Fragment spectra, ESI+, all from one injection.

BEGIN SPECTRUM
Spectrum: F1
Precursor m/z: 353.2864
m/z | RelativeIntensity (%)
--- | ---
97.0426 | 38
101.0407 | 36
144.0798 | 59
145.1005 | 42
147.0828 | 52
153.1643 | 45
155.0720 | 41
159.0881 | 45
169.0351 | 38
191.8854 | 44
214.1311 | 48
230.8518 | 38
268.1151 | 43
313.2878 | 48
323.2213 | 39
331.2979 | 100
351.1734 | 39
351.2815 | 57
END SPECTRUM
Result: By mass alone: 153.1643 C11H21+. tR 511 s.

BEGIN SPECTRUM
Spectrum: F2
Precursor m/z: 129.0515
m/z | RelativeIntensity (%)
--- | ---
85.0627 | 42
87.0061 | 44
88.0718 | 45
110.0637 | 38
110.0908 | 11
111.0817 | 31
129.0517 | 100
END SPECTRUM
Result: Mass differences fit CO2 to 85.0627. tR 157 s.

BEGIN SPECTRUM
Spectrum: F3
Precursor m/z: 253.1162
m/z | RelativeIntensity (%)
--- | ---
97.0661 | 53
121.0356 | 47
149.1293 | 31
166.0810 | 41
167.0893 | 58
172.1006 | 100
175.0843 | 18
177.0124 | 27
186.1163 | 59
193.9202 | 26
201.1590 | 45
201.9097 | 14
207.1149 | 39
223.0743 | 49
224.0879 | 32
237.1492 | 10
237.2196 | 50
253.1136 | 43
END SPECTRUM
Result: Tentative composition C12H17N2O4+. This scan alone may not settle the call. tR 72 s.

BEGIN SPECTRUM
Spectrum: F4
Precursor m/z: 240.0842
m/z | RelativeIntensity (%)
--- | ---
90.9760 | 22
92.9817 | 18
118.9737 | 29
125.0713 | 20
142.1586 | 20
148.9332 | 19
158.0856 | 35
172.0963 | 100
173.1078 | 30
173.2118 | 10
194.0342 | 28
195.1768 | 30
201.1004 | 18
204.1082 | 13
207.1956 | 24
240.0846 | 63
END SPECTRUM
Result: Mass differences fit HCl to 204.1082. tR 590 s.

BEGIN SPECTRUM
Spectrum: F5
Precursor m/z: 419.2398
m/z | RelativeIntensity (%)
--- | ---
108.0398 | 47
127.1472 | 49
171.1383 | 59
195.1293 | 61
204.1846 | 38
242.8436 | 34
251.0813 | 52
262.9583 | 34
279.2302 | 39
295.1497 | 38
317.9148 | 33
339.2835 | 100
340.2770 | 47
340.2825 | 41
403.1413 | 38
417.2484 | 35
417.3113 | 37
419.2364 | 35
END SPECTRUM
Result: Mass differences fit SO3 to 339.2835. By mass alone: 127.1472 C9H19+. tR 464 s.

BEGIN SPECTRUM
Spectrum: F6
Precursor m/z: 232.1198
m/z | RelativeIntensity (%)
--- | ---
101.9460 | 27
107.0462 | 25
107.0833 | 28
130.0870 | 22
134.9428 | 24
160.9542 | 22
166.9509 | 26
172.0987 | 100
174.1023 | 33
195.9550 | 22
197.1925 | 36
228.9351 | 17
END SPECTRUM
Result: Mass differences fit C2H4O2 to 172.0987. By mass alone: 130.0870 C6H12NO2+. tR 351 s.

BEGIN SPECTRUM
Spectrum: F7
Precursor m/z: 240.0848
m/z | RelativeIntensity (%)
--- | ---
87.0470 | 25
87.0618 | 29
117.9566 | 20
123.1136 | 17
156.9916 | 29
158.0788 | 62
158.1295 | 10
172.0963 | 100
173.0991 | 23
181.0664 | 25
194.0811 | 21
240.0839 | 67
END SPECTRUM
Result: Tentative composition C9H15NNaO5+. This ion alone may not settle the call. tR 507 s.

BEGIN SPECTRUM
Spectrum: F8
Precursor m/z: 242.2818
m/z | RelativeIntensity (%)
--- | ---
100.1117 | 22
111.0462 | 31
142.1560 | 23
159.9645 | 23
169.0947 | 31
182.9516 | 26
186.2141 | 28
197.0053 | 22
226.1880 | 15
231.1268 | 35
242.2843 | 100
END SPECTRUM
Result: Tentative composition C16H36N+. This scan alone may not settle the call. Some main peaks are unassigned, so the spectrum may be mixed. tR 260 s.

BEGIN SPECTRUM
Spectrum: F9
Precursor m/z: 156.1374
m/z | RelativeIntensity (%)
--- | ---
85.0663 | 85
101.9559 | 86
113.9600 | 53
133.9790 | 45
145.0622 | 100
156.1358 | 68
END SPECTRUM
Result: Tentative composition C9H18NO+. May be an in-source fragment. tR 205 s.

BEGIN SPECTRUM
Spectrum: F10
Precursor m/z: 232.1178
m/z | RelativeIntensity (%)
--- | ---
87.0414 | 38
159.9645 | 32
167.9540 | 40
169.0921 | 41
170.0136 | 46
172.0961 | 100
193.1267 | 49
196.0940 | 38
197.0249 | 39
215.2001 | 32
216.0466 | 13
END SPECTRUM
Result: Tentative composition C10H18NO5+. This scan alone may not settle the call. Some main peaks are unassigned, so the spectrum may be mixed. tR 116 s.

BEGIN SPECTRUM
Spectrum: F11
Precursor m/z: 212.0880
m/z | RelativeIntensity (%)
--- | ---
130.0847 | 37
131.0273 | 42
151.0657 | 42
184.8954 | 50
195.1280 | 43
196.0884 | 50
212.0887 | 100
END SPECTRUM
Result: Tentative composition C8H15NNaO4+. This ion alone may not settle the call. tR 466 s.

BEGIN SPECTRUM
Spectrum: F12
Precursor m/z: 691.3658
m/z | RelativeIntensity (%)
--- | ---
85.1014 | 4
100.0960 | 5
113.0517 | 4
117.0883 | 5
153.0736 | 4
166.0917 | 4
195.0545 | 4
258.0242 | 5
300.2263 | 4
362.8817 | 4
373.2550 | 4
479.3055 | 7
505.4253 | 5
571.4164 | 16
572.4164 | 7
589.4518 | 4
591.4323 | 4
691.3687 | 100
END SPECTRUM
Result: By mass alone: 85.1014 C6H13+. tR 455 s.

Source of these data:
Organism: Homo sapiens
MS platform: maXis
Sample metadata: treatment: personal products before study; method: C18 positive ESI, maXis Q-TOF; time: week 0; clinical group: healthy; material: skin swab, Foot
Study: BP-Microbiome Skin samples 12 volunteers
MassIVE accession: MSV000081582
